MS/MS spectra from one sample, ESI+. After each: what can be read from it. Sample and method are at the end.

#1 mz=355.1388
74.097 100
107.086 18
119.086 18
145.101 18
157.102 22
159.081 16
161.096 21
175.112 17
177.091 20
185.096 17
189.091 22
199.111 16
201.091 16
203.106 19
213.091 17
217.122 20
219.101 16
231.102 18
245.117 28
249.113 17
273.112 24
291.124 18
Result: C17H23O8+; most likely C17H22O8 as [M+H]+. No structure assigned. (p = 0.94). RT = 236 s.
Fragment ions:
  291.124 C16H19O5+
  273.112 C16H17O4+
  249.113 C14H17O4+
  245.117 C15H17O3+
  231.102 C14H15O3+
  219.101 C13H15O3+
  217.122 C14H17O2+
  213.091 C14H13O2+
  203.106 C13H15O2+
  201.091 C13H13O2+
  189.091 C12H13O2+
  185.096 C13H13O+
  177.091 C11H13O2+
  175.112 C12H15O+
  161.096 C11H13O+
  159.081 C11H11O+
  157.102 C12H13+
  145.101 C11H13+
  119.086 C9H11+
  107.086 C8H11+

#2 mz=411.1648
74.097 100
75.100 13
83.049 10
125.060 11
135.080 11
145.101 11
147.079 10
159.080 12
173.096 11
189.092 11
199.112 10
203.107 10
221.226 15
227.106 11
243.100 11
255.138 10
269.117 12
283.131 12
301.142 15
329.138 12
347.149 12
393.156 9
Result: Ion formula C20H27O9+; adduct and structure open. A better scan would help confirm this. RT = 245 s

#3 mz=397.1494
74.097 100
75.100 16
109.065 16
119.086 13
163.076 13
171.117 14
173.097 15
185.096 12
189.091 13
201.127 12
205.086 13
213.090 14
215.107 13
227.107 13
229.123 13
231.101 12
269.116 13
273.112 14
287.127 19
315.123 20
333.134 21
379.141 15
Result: C19H25O9+; most likely C19H24O9 as [M+H]+. No structure assigned. (p = 0.88). RT = 233 s.
Fragment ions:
  379.141 C19H23O8+
  333.134 C18H21O6+
  315.123 C18H19O5+
  229.123 C15H17O2+
  227.107 C15H15O2+
  215.107 C14H15O2+
  205.086 C12H13O3+
  189.091 C12H13O2+
  185.096 C13H13O+
  173.097 C12H13O+
  171.117 C13H15+
  163.076 C10H11O2+
  119.086 C9H11+
  109.065 C7H9O+

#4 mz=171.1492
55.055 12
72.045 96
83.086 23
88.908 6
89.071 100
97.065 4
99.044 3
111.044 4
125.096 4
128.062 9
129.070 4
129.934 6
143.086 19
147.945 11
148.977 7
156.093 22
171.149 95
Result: Tentatively 3-Cyclohexyl-1,1-dimethylurea, CN(C)C(=O)NC1CCCCC1 (C9H18N2O, [M+H]+). (p = 0.54). RT = 233 s.
Ranked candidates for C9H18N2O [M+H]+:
  0.54 3-Cyclohexyl-1,1-dimethylurea, CN(C)C(=O)NC1CCCCC1
  0.46 other
Fragment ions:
  171.149 C9H19N2O+ precursor
  125.096 C8H13O+
  89.071 C3H9N2O+
  83.086 C6H11+
  72.045 C3H6NO+
  55.055 C4H7+

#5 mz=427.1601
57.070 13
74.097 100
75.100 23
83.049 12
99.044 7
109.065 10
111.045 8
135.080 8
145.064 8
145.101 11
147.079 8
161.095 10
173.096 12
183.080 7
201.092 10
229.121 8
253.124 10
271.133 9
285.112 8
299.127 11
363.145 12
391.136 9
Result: Ion formula C20H27O10+; adduct and structure open. Another ion of the same compound would help confirm this. Much of the strong signal is not assigned to this ion. RT = 238 s

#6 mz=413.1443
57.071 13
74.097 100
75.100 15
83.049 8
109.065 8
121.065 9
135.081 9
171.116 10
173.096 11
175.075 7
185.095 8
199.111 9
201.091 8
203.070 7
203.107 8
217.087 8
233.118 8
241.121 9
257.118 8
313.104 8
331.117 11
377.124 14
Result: Ion formula C19H25O10+; adduct and structure open. A better scan would help confirm this. Much of the strong signal is not assigned to this ion. RT = 236 s

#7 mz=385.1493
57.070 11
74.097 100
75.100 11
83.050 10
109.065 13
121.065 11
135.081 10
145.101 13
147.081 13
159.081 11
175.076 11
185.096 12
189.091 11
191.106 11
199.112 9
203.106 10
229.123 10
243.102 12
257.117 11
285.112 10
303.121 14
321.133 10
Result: C18H25O9+; most likely C18H24O9 as [M+H]+. No structure assigned. (p = 0.83). RT = 225 s.
Fragment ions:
  321.133 C17H21O6+
  257.117 C16H17O3+
  243.102 C15H15O3+
  229.123 C15H17O2+
  199.112 C14H15O+
  191.106 C12H15O2+
  189.091 C12H13O2+
  185.096 C13H13O+
  175.076 C11H11O2+
  159.081 C11H11O+
  147.081 C10H11O+
  145.101 C11H13+
  135.081 C9H11O+
  121.065 C8H9O+
  109.065 C7H9O+
  83.050 C5H7O+
  57.070 C4H9+

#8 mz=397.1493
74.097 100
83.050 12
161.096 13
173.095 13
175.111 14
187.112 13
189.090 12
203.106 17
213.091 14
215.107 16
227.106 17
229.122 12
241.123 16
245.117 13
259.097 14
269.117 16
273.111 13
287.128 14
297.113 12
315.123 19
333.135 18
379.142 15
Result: C19H25O9+; most likely C19H24O9 as [M+H]+. No structure assigned. (p = 0.89). RT = 227 s.
Fragment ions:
  333.135 C18H21O6+
  315.123 C18H19O5+
  297.113 C18H17O4+
  287.128 C17H19O4+
  269.117 C17H17O3+
  259.097 C15H15O4+
  245.117 C15H17O3+
  241.123 C16H17O2+
  215.107 C14H15O2+
  213.091 C14H13O2+
  203.106 C13H15O2+
  187.112 C13H15O+
  161.096 C11H13O+
  83.050 C5H7O+

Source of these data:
Source given for the study: environmental samples
MS platform: Q Exactive
Preparation in this study: PPL solid-phase extraction of seawater DOM; stored at -80 C for two months; untargeted LC-MS/MS in positive mode on Q Exactive.
Run details: method: LC-MS/MS positive mode, Q Exactive; setting: CTD cast seawater; material: seawater dissolved organic matter (PPL extract)
Data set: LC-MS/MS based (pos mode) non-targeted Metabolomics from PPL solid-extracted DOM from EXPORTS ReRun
